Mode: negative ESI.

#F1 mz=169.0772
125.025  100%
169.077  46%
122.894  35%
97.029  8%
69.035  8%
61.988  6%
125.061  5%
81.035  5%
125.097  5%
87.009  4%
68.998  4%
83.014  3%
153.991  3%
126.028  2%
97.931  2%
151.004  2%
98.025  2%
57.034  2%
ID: No annotation. Energy setting: 27.5.

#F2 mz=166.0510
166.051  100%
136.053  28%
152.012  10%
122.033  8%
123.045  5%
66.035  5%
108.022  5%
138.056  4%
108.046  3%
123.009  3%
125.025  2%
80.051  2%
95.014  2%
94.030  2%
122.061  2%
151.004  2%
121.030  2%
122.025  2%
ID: Composition C8H8NO3-; not identified further. Energy setting: 27.5.

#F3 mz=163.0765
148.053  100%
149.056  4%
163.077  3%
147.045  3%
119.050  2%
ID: Likely formula C10H12O2 ([M-H]-, ion C10H11O2-). Estimated probability 0.99. Energy setting: 27.5.
Peaks:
- 163.077 C10H11O2- (precursor)
- 148.053 C9H8O2-•
Ranked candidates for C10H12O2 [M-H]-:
- Isoeugenol, CC=Cc1ccc(O)c(OC)c1, p=0.24
- Chavibetol, C=CCc1ccc(OC)c(O)c1, p=0.11
- o-Eugenol, C=CCc1cccc(OC)c1O, p=0.04
- something else, p=0.61

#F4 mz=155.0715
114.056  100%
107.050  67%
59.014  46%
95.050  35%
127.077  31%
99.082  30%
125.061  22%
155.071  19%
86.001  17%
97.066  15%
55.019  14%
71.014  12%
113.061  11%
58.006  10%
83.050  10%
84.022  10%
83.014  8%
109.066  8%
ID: Composition C8H11O3-; not identified further. Estimated probability 1.00. Energy setting: 27.5.
Peaks:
- 155.071 C8H11O3- (precursor)
- 127.077 C7H11O2- loss of CO
- 125.061 C7H9O2- loss of CH2O
- 113.061 C6H9O2- loss of C2H2O
- 109.066 C7H9O- loss of CH2O2
- 107.050 C7H7O- loss of CH4O2
- 99.082 C6H11O- loss of C2O2
- 97.066 C6H9O- loss of C2H2O2
- 95.050 C6H7O- loss of C2H4O2
- 83.050 C5H7O- loss of C3H4O2
- 83.014 C4H3O2- loss of C4H8O
- 71.014 C3H3O2- loss of C5H8O
- 59.014 C2H3O2- loss of C6H8O
- 55.019 C3H3O-

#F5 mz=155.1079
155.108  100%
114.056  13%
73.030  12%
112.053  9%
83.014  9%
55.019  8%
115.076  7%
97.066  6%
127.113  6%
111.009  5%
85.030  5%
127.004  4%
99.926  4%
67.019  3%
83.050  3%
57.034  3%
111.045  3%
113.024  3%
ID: Composition C9H15O2-; not identified further. Estimated probability 1.00. Energy setting: 27.5.
Peaks:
- 155.108 C9H15O2- (precursor)
- 127.113 C8H15O- loss of CO
- 115.076 C6H11O2- loss of C3H4
- 111.045 C6H7O2- loss of C3H8
- 97.066 C6H9O- loss of C3H6O
- 85.030 C4H5O2- loss of C5H10
- 83.050 C5H7O- loss of C4H8O
- 83.014 C4H3O2- loss of C5H12
- 73.030 C3H5O2- loss of C6H10
- 67.019 C4H3O- loss of C5H12O
- 57.034 C3H5O- loss of C6H10O
- 55.019 C3H3O-

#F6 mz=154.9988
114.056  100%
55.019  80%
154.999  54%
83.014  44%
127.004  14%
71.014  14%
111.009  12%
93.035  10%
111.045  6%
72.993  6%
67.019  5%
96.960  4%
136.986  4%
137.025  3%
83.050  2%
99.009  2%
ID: Likely formula C6H4O5 ([M-H]-, ion C6H3O5-). Estimated probability 0.92. Energy setting: 27.5.
Peaks:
- 154.999 C6H3O5- (precursor)
- 127.004 C5H3O4- loss of CO
- 111.009 C5H3O3- loss of CO2
- 83.014 C4H3O2- loss of C2O3
- 72.993 C2HO3- loss of C4H2O2
- 71.014 C3H3O2- loss of C3O3
- 67.019 C4H3O- loss of C2O4
- 55.019 C3H3O- loss of C3O4

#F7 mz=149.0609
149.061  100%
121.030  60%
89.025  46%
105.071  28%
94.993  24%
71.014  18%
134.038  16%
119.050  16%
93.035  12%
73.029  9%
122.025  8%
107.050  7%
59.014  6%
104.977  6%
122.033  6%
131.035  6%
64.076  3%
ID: Tentative composition C9H9O2-. The call may need more than this one scan. Estimated probability 0.84. Energy setting: 27.5.
Peaks:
- 149.061 C9H9O2- (precursor)
- 134.038 C8H6O2-•
- 121.030 C7H5O2- loss of C2H4
- 119.050 C8H7O- loss of CH2O
- 107.050 C7H7O- loss of C2H2O
- 105.071 C8H9- loss of CO2
- 93.035 C6H5O- loss of C3H4O
- 73.029 C3H5O2- loss of C6H4
- 71.014 C3H3O2- loss of C6H6
- 59.014 C2H3O2- loss of C7H6

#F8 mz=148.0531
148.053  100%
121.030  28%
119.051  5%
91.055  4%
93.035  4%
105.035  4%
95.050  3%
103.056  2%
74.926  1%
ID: Low-mass fragments fit 103.056 C8H7-, 95.050 C6H7O-, 93.035 C6H5O-, 91.055 C7H7-. Energy setting: 27.5.

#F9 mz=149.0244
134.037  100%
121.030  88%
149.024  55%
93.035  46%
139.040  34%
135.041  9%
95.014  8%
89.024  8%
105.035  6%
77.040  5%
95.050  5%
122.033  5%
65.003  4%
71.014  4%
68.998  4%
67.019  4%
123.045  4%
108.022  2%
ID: Composition C8H5O3-; not identified further. Estimated probability 1.00. Energy setting: 27.5.
Peaks:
- 149.024 C8H5O3- (precursor)
- 121.030 C7H5O2- loss of CO
- 105.035 C7H5O- loss of CO2
- 95.014 C5H3O2- loss of C3H2O
- 93.035 C6H5O- loss of C2O2
- 77.040 C6H5- loss of C2O3
- 68.998 C3HO2- loss of C5H4O
- 65.003 C4HO- loss of C4H4O2

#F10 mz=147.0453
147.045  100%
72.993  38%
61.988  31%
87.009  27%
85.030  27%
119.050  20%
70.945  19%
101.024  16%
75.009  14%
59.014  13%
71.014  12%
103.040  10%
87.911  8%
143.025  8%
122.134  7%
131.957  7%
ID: Composition C9H7O2-; not identified further. Energy setting: 27.5.

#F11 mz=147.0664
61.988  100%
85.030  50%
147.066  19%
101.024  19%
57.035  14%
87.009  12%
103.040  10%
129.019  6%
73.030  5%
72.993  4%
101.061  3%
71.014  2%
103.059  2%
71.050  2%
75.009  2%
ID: Composition C6H11O4-; not identified further. Estimated probability 1.00. Energy setting: 27.5.
Peaks:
- 147.066 C6H11O4- (precursor)
- 103.040 C4H7O3- loss of C2H4O
- 101.024 C4H5O3- loss of C2H6O
- 87.009 C3H3O3- loss of C3H8O
- 85.030 C4H5O2- loss of C2H6O2
- 73.030 C3H5O2- loss of C3H6O2
- 72.993 C2HO3- loss of C4H10O
- 57.035 C3H5O- loss of C3H6O3

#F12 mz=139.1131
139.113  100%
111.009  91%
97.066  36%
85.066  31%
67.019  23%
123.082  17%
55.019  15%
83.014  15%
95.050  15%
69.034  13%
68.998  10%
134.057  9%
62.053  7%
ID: Likely formula C9H16O ([M-H]-, ion C9H15O-). Estimated probability 0.86. Energy setting: 27.5.
Peaks:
- 139.113 C9H15O- (precursor)
- 123.082 C8H11O- loss of CH4
- 97.066 C6H9O- loss of C3H6
- 95.050 C6H7O- loss of C3H8
- 85.066 C5H9O- loss of C4H6
- 69.034 C4H5O- loss of C5H10
- 67.019 C4H3O- loss of C5H12
- 55.019 C3H3O- loss of C6H12
Ranked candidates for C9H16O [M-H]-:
- 7-methyloct-6-en-4-one, CCCC(=O)CC=C(C)C, p=0.09
- 4-Isopropylcyclohexanone, CC(C)C1CCC(=O)CC1, p=0.04
- something else, p=0.87

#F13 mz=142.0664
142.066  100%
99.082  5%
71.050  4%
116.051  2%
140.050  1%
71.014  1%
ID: Tentative composition C10H8N-. Energy setting: 27.5.

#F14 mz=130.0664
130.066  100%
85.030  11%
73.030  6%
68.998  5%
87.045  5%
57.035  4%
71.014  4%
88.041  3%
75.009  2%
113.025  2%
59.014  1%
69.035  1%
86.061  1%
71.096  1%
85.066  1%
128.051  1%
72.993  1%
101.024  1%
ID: Composition C9H8N-; not identified further. Energy setting: 27.5.

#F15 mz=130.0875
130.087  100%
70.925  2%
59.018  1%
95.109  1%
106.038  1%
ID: Tentative composition C6H12NO2-. Energy setting: 27.5.

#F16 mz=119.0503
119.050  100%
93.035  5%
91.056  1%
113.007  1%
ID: Tentative composition C8H7O-. Estimated probability 0.73. Energy setting: 27.5.
Peaks:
- 119.050 C8H7O- (precursor)
- 93.035 C6H5O- loss of C2H2
- 91.056 C7H7- loss of CO

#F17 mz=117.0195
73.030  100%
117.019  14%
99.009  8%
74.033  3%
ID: [M-H]- of C4H6O4, probably Succinic acid, O=C(O)CCC(=O)O. Estimated probability 0.73. Energy setting: 27.5.
Peaks:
- 117.019 C4H5O4- (precursor)
- 99.009 C4H3O3- loss of H2O
- 73.030 C3H5O2- loss of CO2
Ranked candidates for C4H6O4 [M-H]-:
- Succinic acid, O=C(O)CCC(=O)O, p=0.73
- something else, p=0.27

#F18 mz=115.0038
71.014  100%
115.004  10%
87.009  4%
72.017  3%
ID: [M-H]- of C4H4O4; best candidate, uncertain: Fumaric acid, O=C(O)C=CC(=O)O. Estimated probability 0.64. Energy setting: 27.5.
Peaks:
- 115.004 C4H3O4- (precursor)
- 87.009 C3H3O3- loss of CO
- 71.014 C3H3O2- loss of CO2
Ranked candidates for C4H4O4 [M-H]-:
- Fumaric acid, O=C(O)C=CC(=O)O, p=0.64
- 2-formyl-3-hydroxyprop-2-enoic acid, O=CC(=CO)C(=O)O, p=0.03
- O=CC=C(O)C(=O)O (in silico), p=0.03
- something else, p=0.30

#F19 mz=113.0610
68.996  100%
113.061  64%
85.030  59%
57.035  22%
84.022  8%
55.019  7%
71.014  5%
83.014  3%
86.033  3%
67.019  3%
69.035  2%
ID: Composition C6H9O2-; not identified further. Energy setting: 27.5.

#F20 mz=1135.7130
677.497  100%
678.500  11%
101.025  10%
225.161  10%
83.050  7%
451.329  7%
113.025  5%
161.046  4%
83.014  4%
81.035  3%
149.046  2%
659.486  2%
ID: Low-mass fragments fit 101.025 C4H5O3-, 83.050 C5H7O-. Energy setting: 27.5.

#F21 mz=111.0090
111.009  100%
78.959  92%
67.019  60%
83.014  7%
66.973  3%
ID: Likely formula C5H4O3 ([M-H]-, ion C5H3O3-). Energy setting: 27.5.

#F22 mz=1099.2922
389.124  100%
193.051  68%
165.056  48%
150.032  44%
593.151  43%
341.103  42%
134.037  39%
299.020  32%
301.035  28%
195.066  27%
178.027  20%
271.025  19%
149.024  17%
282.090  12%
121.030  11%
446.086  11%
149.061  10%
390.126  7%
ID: Low-mass fragments fit 149.024 C8H5O3-, 121.030 C7H5O2-. Energy setting: 27.5.

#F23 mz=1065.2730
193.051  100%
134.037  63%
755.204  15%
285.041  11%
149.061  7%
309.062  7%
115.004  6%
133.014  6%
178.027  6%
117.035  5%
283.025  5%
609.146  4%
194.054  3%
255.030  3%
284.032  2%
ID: Tentative composition C47H53O28-. Estimated probability 0.60. Energy setting: 27.5.
Peaks:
- 755.204 C33H39O20-
- 309.062 C14H13O8-
- 285.041 C15H9O6-
- 193.051 C10H9O4-
- 149.061 C9H9O2-
- 134.037 C8H6O2-•
- 133.014 C4H5O5-
- 117.035 C8H5O-
- 115.004 C4H3O4-

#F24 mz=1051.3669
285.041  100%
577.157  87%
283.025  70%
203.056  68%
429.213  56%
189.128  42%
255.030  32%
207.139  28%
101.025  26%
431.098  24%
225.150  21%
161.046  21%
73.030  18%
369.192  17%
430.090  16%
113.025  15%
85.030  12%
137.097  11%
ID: Low-mass fragments fit 161.046 C6H9O5-, 137.097 C9H13O-, 113.025 C5H5O3-, 101.025 C4H5O3-, 85.030 C4H5O2-, 73.030 C3H5O2-. Often a marker: 161.046 (hexose fragment); isomers are possible. Energy setting: 27.5.

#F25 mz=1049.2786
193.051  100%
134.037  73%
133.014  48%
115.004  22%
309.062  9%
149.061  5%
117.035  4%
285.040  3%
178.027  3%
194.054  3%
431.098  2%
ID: Tentative composition C47H53O27-. Estimated probability 0.70. Energy setting: 27.5.
Peaks:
- 309.062 C14H13O8-
- 193.051 C10H9O4-
- 149.061 C9H9O2-
- 134.037 C8H6O2-•
- 133.014 C4H5O5-
- 115.004 C4H3O4-

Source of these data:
Source given for the study: Raphanus sativus
MS platform: Q Exactive
Dataset: Reference metabolome of Raphanus sativus, several tissues, redundant spectra removed
